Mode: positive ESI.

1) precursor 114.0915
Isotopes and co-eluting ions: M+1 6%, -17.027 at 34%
53.003 4 C3HO+ loss of C3H11N
55.055 45 C4H7+ loss of C2H5NO
55.935 8
57.071 3 C4H9+ loss of C2H3NO
57.936 20
59.050 19 C3H7O+ loss of C3H5N
67.055 10 C5H7+ loss of CH5NO
67.936 9
69.071 24 C5H9+ loss of CH3NO
72.938 13
73.047 4
73.930 31
79.055 21 C6H7+ loss of H2O + NH3
90.948 11
91.058 27
91.941 3
95.086 6
96.045 5
96.081 12 C6H10N+ loss of H2O
97.065 5 C6H9O+ loss of NH3
108.958 3
114.091 100 precursor
Interpretation: Likely formula C6H11NO ([M+H]+, ion C6H12NO+). Estimated probability 0.81. Retention 1230 s. CE 55.
Chance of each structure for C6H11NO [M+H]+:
Caprolactam, OC1=NCCCCC1: 0.28
something else: 0.72

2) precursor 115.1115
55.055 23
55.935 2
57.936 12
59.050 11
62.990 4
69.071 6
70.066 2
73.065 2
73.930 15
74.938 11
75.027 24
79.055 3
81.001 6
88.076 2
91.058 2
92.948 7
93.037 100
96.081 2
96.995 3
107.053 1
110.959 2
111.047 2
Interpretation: Likely formula C7H14O ([M+H]+, ion C7H15O+). Much of the strong signal is not assigned to this ion. The spectrum may be mixed. Retention 1230 s. CE 55.

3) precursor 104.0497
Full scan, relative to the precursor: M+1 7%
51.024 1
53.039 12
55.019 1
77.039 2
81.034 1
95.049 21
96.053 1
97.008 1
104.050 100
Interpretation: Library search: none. No formula scored well. Low-mass fragments fit 77.039 C6H5+. Retention 1233 s. CE 55.

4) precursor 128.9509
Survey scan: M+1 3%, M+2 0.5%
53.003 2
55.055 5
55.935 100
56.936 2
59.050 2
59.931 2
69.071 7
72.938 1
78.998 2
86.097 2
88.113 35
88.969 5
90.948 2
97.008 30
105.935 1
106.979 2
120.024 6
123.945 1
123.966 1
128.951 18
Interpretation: Reads as iron adduct ion (FeC2H3NO2+). Estimated probability 0.97. Retention 1234 s. CE 55.

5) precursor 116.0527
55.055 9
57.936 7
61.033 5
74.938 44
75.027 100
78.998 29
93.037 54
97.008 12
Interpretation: Ion formula probably C5H10NS+. Much of the strong signal is not assigned to this ion. Retention 1238 s. CE 55.

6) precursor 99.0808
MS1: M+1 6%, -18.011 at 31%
55.055 15 C4H7+ loss of C2H4O
57.034 3
61.970 1
79.055 20
81.070 100 C6H9+ loss of H2O
84.989 2
99.081 22 precursor
Interpretation: Likely formula C6H10O ([M+H]+, ion C6H11O+). Estimated probability 0.78. Retention 1243 s. CE 55.
Chance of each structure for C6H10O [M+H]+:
Cyclohexanone, O=C1CCCCC1: 0.25
3-methylcyclopentanone, CC1CCC(=O)C1: 0.08
4-hexen-3-one, CC=CC(=O)CC: 0.07
something else: 0.60

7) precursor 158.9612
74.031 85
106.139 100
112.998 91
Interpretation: Reads as inorganic or metal-containing ion. A better scan would help confirm this. Estimated probability 0.76. Retention 1246 s. CE 55.

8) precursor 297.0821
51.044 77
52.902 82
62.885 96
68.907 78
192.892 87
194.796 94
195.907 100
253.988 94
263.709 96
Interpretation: Reads as siloxane background ion. A better scan would help confirm this. Estimated probability 0.93. Retention 1286 s. CE 55.

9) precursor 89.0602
57.034 2
61.029 100 C2H5O2+ loss of C2H4
62.033 2
68.953 4
71.050 2
71.930 4
71.941 1
72.045 3
72.081 2
72.938 3
74.998 3
75.045 1
78.998 2
84.003 2
89.060 4 precursor
Interpretation: Likely formula C4H8O2 ([M+H]+, ion C4H9O2+). Estimated probability 0.75. Retention 1287 s. CE 55.
Chance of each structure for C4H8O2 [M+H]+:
Ethyl acetate, CCOC(C)=O: 0.41
2-methoxy-3-methyloxirane, COC1OC1C: 0.05
2-methyloxetan-2-ol, CC1(O)CCO1: 0.04
something else: 0.50

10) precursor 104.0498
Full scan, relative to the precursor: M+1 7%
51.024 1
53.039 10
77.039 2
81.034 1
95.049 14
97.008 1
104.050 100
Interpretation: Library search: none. No formula scored well. Mass differences fit HCN to 77.039. Retention 1288 s. CE 55.

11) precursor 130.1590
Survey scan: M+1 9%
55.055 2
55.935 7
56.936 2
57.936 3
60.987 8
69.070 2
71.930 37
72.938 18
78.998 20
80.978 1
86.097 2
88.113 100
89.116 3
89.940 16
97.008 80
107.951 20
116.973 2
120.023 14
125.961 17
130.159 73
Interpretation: The ion is C8H20N+. Much of the strong signal is not assigned to this ion. Retention 1290 s. CE 55.

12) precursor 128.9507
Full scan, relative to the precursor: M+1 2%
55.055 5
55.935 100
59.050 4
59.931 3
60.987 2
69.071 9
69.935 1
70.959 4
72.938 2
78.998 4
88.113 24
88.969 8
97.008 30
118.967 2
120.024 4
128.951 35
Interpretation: Reads as iron adduct ion (FeC2H3NO2+). Estimated probability 0.97. Retention 1295 s. CE 55.

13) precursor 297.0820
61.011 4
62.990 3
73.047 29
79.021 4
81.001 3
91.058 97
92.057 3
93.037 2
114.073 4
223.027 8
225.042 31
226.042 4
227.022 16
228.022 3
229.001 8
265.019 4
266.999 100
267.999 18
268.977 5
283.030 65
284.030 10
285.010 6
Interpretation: Reads as siloxane background ion. Estimated probability 0.95. Retention 1295 s. CE 55.

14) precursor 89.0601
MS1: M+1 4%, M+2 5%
57.034 2
61.029 100 C2H5O2+ loss of C2H4
62.032 2
71.050 3
71.930 3
72.045 2
72.938 2
89.060 4 precursor
Interpretation: Likely formula C4H8O2 ([M+H]+, ion C4H9O2+). Estimated probability 0.76. Retention 1296 s. CE 55.
Chance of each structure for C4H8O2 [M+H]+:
Ethyl acetate, CCOC(C)=O: 0.41
2-methoxy-3-methyloxirane, COC1OC1C: 0.05
2-methyloxetan-2-ol, CC1(O)CCO1: 0.04
something else: 0.50

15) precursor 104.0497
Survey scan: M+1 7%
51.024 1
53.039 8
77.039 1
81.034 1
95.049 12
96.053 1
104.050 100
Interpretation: The ion is C7H6N+. Retention 1297 s. CE 55.

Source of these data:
Listed for the study as a whole: Human (Intestinal bacteria), Mouse (Intestinal bacteria), Bacteroides (B.fragilis and B.thetaiotaomicron)
Instrument: Thermo Q-Exactive HF
Study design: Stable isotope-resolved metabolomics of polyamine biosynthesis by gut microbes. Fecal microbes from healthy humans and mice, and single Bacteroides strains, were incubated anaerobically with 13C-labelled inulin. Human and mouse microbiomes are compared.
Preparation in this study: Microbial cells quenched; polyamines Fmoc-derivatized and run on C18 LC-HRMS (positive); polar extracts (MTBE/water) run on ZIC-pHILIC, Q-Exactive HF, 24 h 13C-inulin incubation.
Material: culture medium supernatant
Method: Fmoc-derivatization-LC-HRMS
Time: 24 h
Treatment: 13C-labelled inulin tracer
Title: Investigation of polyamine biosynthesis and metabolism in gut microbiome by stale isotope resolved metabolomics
